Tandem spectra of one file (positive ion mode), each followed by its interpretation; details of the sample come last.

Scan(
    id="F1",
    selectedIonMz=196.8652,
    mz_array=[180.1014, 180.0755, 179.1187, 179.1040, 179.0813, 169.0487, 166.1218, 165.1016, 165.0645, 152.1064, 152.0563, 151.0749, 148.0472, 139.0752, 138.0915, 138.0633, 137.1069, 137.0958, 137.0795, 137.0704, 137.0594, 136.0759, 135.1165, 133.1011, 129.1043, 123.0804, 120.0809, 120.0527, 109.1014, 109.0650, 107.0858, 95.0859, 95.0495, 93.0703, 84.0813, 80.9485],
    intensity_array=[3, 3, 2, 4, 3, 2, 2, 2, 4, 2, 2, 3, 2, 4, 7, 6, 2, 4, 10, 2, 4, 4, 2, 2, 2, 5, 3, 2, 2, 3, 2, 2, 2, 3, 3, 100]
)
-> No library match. No formula scored well. Elutes at 38 s.

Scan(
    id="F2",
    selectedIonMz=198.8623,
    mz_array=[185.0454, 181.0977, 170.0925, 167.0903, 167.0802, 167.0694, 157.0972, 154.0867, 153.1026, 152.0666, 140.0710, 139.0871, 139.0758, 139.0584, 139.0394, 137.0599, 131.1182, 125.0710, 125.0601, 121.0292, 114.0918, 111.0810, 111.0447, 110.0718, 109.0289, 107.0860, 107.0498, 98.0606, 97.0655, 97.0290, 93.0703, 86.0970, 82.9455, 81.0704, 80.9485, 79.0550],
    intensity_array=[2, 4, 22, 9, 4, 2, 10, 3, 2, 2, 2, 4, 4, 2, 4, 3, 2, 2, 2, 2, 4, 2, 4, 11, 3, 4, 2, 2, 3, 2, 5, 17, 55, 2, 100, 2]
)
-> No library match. No formula scored well. Elutes at 38 s.

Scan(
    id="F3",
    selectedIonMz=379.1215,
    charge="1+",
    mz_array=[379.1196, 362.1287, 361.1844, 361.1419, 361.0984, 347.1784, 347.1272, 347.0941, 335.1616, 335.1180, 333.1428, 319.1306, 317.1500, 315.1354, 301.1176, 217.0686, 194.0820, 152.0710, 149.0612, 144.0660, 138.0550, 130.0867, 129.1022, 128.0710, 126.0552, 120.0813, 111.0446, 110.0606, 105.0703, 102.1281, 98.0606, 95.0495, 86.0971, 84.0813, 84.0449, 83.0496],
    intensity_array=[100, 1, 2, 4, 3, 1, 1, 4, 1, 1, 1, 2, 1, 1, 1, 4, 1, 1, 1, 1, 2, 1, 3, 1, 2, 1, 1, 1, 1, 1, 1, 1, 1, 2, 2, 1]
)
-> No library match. No formula scored well. Neutral losses: C6H10O5 to 217.0686. Small ions: 152.0710 C8H10NO2+, 144.0660 C6H10NO3+, 138.0550 C7H8NO2+, 130.0867 C6H12NO2+, 129.1022 C6H13N2O+, 128.0710 C6H10NO2+, 126.0552 C6H8NO2+, 120.0813 C8H10N+, 111.0446 C6H7O2+, 110.0606 C6H8NO+, 105.0703 C8H9+, 102.1281 C6H16N+, 98.0606 C5H8NO+, 95.0495 C6H7O+, 86.0971 C5H12N+, 84.0813 C5H10N+, 84.0449 C4H6NO+, 83.0496 C5H7O+. Possible markers: 120.0813 (phenylalanine immonium), 86.0971 (leucine or isoleucine immonium), 84.0813 (lysine or pipecolate immonium). Elutes at 39 s.

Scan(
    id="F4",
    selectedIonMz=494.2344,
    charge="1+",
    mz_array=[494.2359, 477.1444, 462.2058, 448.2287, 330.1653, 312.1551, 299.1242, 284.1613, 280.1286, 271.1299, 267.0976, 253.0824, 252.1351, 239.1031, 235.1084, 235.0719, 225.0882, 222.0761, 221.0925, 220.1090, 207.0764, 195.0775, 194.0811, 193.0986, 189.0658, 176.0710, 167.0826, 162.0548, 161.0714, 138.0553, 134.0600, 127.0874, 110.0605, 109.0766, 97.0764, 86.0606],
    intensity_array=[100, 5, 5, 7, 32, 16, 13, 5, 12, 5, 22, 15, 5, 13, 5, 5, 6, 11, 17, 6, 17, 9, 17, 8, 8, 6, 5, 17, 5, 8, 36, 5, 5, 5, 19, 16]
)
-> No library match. No formula scored well. Small ions: 138.0553 C7H8NO2+, 127.0874 C6H11N2O+, 110.0605 C6H8NO+, 109.0766 C6H9N2+, 97.0764 C5H9N2+, 86.0606 C4H8NO+. Elutes at 168 s.

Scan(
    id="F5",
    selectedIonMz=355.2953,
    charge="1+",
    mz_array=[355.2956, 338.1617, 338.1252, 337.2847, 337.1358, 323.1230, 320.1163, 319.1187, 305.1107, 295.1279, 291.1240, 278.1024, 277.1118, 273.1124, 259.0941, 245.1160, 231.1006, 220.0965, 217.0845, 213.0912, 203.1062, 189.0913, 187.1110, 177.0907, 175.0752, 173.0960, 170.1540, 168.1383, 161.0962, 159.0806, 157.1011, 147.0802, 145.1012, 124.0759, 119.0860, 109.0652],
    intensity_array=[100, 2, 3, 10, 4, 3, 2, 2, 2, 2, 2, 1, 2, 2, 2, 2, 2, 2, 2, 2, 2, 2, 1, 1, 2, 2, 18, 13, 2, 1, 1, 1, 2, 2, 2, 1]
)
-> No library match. Formula candidates: C20H39N2O3+ 0.95. The first would be C20H38N2O3 as [M+H]+. If C20H39N2O3+: main product ions: 337.2847 C20H37N2O2+, 189.0913 C12H13O2+, 177.0907 C11H13O2+, 175.0752 C11H11O2+, 173.0960 C12H13O+, 170.1540 C10H20NO+, 168.1383 C10H18NO+, 161.0962 C11H13O+, 159.0806 C11H11O+, 157.1011 C12H13+, 147.0802 C10H11O+, 145.1012 C11H13+, 124.0759 C7H10NO+, 119.0860 C9H11+, 109.0652 C7H9O+. Neutral losses: H2O to 337.2847. Elutes at 249 s.

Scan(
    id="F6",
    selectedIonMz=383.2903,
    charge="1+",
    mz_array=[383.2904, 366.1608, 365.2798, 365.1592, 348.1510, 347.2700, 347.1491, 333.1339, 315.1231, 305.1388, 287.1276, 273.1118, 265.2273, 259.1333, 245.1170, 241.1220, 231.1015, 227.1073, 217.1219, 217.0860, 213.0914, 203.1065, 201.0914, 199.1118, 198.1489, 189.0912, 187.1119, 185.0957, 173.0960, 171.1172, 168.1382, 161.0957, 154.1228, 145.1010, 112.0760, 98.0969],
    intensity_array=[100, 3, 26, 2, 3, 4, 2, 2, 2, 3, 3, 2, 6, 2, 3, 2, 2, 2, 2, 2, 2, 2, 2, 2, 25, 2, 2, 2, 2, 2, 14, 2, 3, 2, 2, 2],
    label=["C21H39N2O4+ precursor", "", "C21H37N2O3+", "", "", "C21H35N2O2+", "", "", "", "", "", "", "C16H29N2O+", "", "", "", "", "", "", "", "", "C13H15O2+", "C13H13O2+", "C14H15O+", "C11H20NO2+", "C12H13O2+", "C13H15O+", "C13H13O+", "C12H13O+", "C13H15+", "C10H18NO+", "C11H13O+", "C9H16NO+", "C11H13+", "C6H10NO+", "C6H12N+"]
)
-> Tentative composition C21H39N2O4+. Elutes at 356 s.

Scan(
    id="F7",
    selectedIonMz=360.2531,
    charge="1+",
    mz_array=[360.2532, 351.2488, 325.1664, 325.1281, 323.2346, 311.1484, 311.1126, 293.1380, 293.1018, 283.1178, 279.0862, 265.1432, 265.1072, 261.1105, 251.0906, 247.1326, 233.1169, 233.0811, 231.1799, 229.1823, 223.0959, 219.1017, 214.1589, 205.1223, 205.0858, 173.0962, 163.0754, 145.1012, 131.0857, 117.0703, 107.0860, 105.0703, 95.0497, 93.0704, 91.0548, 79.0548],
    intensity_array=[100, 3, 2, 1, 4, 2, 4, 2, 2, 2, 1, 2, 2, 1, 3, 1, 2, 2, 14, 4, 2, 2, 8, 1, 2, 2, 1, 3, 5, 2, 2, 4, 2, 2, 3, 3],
    label=["C22H34NO3+ precursor", "", "", "", "", "", "", "", "", "", "", "", "", "", "", "C15H19O3+", "C14H17O3+", "", "", "C16H23N+•", "", "C13H15O3+", "C15H20N+", "C13H17O2+", "C12H13O3+", "C12H13O+", "C10H11O2+", "C11H13+", "C10H11+", "C9H9+", "C8H11+", "C8H9+", "C6H7O+", "C7H9+", "C7H7+", "C6H7+"]
)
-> Likely formula C22H33NO3 ([M+H]+, ion C22H34NO3+). Elutes at 433 s.

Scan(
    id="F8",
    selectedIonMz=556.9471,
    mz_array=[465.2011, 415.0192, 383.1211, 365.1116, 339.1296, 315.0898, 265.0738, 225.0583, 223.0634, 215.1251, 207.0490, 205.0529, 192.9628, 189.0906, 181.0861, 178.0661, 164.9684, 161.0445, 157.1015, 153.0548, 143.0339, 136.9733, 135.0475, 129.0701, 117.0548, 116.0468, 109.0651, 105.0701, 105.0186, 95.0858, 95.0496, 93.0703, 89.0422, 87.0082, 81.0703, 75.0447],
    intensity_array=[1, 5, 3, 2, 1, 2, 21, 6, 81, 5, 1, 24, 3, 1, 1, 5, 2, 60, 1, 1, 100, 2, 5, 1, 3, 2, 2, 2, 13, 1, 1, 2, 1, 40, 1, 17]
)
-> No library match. No formula scored well. Small ions: 105.0186 C3H5O4+, 87.0082 C3H3O3+, 75.0447 C3H7O2+. Elutes at 440 s.

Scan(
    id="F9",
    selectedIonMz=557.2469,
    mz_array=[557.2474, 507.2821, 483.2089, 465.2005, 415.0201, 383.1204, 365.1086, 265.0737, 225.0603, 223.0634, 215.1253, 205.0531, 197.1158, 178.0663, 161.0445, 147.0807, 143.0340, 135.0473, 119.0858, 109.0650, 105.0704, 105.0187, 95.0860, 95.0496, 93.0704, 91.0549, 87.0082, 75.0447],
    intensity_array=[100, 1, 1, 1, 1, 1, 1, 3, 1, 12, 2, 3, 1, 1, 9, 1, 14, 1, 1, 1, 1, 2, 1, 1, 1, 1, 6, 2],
    label=["C27H38N2NaO9+ precursor", "", "", "C24H30N2NaO6+", "", "C15H22NNaO9+•", "", "", "C7H13O8+", "C14H9NO2+•", "C9H20NaO4+", "", "C9H18NaO3+", "C13H8N+", "C6H9O5+", "C10H11O+", "C6H7O4+", "", "C9H11+", "", "", "C3H5O4+", "", "C6H7O+", "C7H9+", "C7H7+", "C3H3O3+", "C3H7O2+"]
)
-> Likely formula C27H38N2O9 ([M+Na]+, ion C27H38N2NaO9+). This ion alone may not settle the call. Elutes at 441 s.

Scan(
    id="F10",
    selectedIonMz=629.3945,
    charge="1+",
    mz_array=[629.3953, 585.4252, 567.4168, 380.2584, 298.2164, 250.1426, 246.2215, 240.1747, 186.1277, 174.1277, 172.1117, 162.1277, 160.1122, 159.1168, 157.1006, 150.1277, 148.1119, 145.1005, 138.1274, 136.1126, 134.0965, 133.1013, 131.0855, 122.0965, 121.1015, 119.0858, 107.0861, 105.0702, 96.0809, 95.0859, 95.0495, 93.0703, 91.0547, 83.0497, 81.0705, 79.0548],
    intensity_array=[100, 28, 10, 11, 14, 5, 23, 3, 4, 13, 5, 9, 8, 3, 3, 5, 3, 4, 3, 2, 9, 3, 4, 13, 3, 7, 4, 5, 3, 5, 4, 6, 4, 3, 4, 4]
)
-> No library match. No formula scored well. Small ions: 174.1277 C12H16N+, 162.1277 C11H16N+, 160.1122 C11H14N+, 159.1168 C12H15+, 150.1277 C10H16N+, 148.1119 C10H14N+, 136.1126 C9H14N+, 134.0965 C9H12N+, 133.1013 C10H13+, 131.0855 C10H11+, 122.0965 C8H12N+, 121.1015 C9H13+, 119.0858 C9H11+, 107.0861 C8H11+, 105.0702 C8H9+, 96.0809 C6H10N+, 95.0859 C7H11+, 95.0495 C6H7O+, 93.0703 C7H9+, 91.0547 C7H7+, 83.0497 C5H7O+, 81.0705 C6H9+, 79.0548 C6H7+. Elutes at 443 s.

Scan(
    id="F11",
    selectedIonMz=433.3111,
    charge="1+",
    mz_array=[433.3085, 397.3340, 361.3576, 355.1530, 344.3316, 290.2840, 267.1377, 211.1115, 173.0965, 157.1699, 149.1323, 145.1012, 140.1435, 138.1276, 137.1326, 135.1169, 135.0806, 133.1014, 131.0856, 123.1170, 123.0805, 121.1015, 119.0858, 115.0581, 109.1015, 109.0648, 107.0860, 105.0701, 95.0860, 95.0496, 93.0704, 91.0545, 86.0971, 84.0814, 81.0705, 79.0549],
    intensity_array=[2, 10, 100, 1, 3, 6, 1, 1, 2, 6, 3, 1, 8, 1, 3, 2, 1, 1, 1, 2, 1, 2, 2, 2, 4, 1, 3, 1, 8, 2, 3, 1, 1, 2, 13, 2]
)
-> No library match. No formula scored well. Small ions: 157.1699 C9H21N2+, 140.1435 C9H18N+, 95.0860 C7H11+, 81.0705 C6H9+. Elutes at 499 s.

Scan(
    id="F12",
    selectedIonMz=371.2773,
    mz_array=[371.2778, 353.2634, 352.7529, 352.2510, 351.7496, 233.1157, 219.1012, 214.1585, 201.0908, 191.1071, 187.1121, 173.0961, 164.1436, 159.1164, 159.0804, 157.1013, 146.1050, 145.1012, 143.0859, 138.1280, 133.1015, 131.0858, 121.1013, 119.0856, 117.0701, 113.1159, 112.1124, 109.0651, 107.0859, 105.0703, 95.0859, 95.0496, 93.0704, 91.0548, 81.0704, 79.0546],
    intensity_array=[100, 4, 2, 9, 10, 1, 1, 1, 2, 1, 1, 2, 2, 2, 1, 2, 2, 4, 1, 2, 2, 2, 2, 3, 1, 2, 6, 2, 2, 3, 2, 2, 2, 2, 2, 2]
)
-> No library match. No formula scored well. Small ions: 164.1436 C11H18N+, 159.0804 C11H11O+, 157.1013 C12H13+, 145.1012 C11H13+, 143.0859 C11H11+, 138.1280 C9H16N+, 133.1015 C10H13+, 131.0858 C10H11+, 121.1013 C9H13+, 119.0856 C9H11+, 117.0701 C9H9+, 112.1124 C7H14N+, 109.0651 C7H9O+, 107.0859 C8H11+, 105.0703 C8H9+, 95.0859 C7H11+, 95.0496 C6H7O+, 93.0704 C7H9+, 91.0548 C7H7+, 81.0704 C6H9+, 79.0546 C6H7+. Possible markers: 91.0548 (benzyl or tropylium). Elutes at 512 s.

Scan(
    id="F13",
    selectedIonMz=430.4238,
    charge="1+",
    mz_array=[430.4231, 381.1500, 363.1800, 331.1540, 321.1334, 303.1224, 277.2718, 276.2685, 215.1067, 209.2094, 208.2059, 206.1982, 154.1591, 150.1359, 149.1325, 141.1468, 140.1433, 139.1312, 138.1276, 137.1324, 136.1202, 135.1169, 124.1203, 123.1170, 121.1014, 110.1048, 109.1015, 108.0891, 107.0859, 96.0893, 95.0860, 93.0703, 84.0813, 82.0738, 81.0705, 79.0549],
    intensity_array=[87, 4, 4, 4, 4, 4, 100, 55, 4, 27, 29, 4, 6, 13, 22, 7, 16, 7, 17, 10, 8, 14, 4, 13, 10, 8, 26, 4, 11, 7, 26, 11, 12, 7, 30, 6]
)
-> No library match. No formula scored well. Small ions: 154.1591 C10H20N+, 149.1325 C11H17+, 140.1433 C9H18N+, 138.1276 C9H16N+, 137.1324 C10H17+, 135.1169 C10H15+, 123.1170 C9H15+, 121.1014 C9H13+, 109.1015 C8H13+, 107.0859 C8H11+, 95.0860 C7H11+, 93.0703 C7H9+, 84.0813 C5H10N+, 81.0705 C6H9+, 79.0549 C6H7+. Elutes at 525 s.

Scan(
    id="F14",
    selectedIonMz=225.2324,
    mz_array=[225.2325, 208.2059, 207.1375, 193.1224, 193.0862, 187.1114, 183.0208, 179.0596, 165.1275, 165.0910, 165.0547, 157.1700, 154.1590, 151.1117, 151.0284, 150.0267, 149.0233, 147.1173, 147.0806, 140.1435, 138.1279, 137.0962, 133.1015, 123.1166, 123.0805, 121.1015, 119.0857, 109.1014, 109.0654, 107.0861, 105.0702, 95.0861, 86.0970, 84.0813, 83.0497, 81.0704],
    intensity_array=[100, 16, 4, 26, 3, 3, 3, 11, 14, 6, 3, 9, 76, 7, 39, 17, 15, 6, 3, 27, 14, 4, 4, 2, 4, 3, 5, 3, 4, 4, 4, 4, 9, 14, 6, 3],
    label=["C14H29N2+ precursor", "C14H26N+", "", "", "", "", "", "", "", "", "", "C9H21N2+", "C10H20N+", "", "", "", "", "", "", "C9H18N+", "C9H16N+", "", "", "", "", "C9H13+", "C9H11+", "", "", "C8H11+", "C8H9+", "C7H11+", "C5H12N+", "C5H10N+", "", ""]
)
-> Likely formula C14H28N2 ([M+H]+, ion C14H29N2+). Elutes at 534 s.

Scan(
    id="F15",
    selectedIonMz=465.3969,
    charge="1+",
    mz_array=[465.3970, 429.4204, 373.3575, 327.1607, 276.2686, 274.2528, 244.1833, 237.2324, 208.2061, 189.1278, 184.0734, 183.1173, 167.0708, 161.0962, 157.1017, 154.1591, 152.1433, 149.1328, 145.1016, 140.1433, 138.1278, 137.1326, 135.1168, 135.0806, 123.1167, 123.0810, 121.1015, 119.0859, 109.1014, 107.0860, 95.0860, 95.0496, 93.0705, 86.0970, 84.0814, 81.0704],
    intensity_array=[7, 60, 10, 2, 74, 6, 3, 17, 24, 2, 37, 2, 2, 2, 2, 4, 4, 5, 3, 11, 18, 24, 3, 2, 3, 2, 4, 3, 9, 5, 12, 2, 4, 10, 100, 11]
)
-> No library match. No formula scored well. Neutral losses: HCl to 429.4204. Small ions: 140.1433 C9H18N+, 138.1278 C9H16N+, 137.1326 C10H17+, 109.1014 C8H13+, 95.0860 C7H11+, 86.0970 C5H12N+, 84.0814 C5H10N+, 81.0704 C6H9+. Possible markers: 84.0814 (lysine or pipecolate immonium). Elutes at 546 s.

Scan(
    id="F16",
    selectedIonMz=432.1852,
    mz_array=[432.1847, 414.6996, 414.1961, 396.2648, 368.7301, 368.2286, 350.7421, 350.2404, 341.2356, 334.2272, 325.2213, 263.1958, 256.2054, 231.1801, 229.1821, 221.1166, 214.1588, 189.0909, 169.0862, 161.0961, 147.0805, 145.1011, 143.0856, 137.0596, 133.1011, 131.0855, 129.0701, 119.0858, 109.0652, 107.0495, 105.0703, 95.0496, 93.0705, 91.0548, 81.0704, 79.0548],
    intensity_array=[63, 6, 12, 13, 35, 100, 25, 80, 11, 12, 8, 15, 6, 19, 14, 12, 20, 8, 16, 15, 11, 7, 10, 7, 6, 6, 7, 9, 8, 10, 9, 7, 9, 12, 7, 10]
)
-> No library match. No formula scored well. Small ions: 161.0961 C11H13O+, 145.1011 C11H13+, 143.0856 C11H11+, 133.1011 C10H13+, 131.0855 C10H11+, 129.0701 C10H9+, 119.0858 C9H11+, 109.0652 C7H9O+, 107.0495 C7H7O+, 105.0703 C8H9+, 95.0496 C6H7O+, 93.0705 C7H9+, 91.0548 C7H7+, 81.0704 C6H9+, 79.0548 C6H7+. Elutes at 552 s.

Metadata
Source given for the study: environmental samples
Mass spectrometer: Q Exactive
Sample metadata: extract: solid-phase extraction, PPL cartridge; material: seawater dissolved organic matter; setting: California Current Ecosystem, open ocean
Title: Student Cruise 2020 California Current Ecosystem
Tags: DOM, Ocean, CCE
MassIVE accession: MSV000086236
